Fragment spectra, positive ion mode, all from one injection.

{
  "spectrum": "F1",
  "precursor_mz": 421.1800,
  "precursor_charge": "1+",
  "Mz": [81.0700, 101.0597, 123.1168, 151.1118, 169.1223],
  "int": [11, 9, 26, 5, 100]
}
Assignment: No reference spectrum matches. Tentative formulas, best first: C29H25O3+ 0.59; C17H29N2O10+ 0.29; C21H29N2O5S+ 0.10. Under C29H25O3+: assigned ions: 151.1118 C10H15O+, 123.1168 C9H15+, 101.0597 C5H9O2+, 81.0700 C6H9+. Eluted at 225 s.

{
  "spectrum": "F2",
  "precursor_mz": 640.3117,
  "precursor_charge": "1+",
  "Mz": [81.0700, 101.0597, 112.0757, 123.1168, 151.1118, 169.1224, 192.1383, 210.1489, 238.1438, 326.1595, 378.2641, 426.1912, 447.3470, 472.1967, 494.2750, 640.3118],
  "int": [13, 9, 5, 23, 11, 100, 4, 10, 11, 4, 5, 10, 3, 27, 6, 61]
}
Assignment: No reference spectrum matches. Tentative formulas, best first: C35H46NO10+ 0.75. If right, neutral C35H45NO10, [M+H]+. Under C35H46NO10+: peaks explained: 494.2750 C26H40NO8+, 472.1967 C25H30NO8+, 426.1912 C24H28NO6+, 378.2641 C22H36NO4+, 238.1438 C13H20NO3+, 210.1489 C12H20NO2+, 169.1224 C10H17O2+, 151.1118 C10H15O+, 123.1168 C9H15+, 112.0757 C6H10NO+, 101.0597 C5H9O2+, 81.0700 C6H9+. Eluted at 304 s.

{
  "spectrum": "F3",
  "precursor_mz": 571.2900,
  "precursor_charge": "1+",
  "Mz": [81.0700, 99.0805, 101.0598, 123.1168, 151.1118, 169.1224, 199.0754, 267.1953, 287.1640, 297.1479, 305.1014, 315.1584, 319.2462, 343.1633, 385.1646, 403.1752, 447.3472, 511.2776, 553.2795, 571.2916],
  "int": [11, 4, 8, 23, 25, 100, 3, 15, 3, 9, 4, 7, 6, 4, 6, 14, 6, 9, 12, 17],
  "assignment": ["C6H9+", "", "C5H9O2+", "C9H15+", "C10H15O+", "C10H17O2+", "", "C16H27O3+", "", "C19H21O3+", "", "C19H23O4+", "", "", "C22H25O6+", "C22H27O7+", "", "", "C32H41O8+ (H2O lost)", "C32H43O9+ (precursor)"]
}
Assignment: Best ion formula, uncertain: C32H43O9+. Eluted at 308 s.

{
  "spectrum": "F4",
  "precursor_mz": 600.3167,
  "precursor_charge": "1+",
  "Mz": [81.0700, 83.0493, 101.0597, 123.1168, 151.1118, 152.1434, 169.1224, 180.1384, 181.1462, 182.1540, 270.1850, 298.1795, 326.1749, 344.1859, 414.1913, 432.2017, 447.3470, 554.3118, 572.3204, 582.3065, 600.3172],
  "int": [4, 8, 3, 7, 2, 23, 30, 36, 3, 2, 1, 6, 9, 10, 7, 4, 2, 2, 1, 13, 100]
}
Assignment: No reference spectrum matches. Tentative formulas, best first: C33H46NO9+ 0.74; C34H50NO4S2+ 0.11; C28H51NNaO9S+ 0.08. Under C33H46NO9+: main product ions: 582.3065 C33H44NO8+, 554.3118 C32H44NO7+, 432.2017 C23H30NO7+, 414.1913 C23H28NO6+, 344.1859 C20H26NO4+, 326.1749 C20H24NO3+, 298.1795 C19H24NO2+, 182.1540 C11H20NO+, 180.1384 C11H18NO+, 169.1224 C10H17O2+, 152.1434 C10H18N+, 151.1118 C10H15O+, 123.1168 C9H15+, 101.0597 C5H9O2+, 83.0493 C5H7O+, 81.0700 C6H9+. Precursor loses H2O to 582.3065. Eluted at 309 s.

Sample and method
Organism: Methylobacter tundripaludum
MS platform: Q-Exactive
Preparation in this study: Q-Exactive LC-MS/MS with collision energy 15 or stepped; HPLC fractions of extract re-analysed.
Method: collision energy 15
Project: Methylobacter Natural Product Discovery
Repository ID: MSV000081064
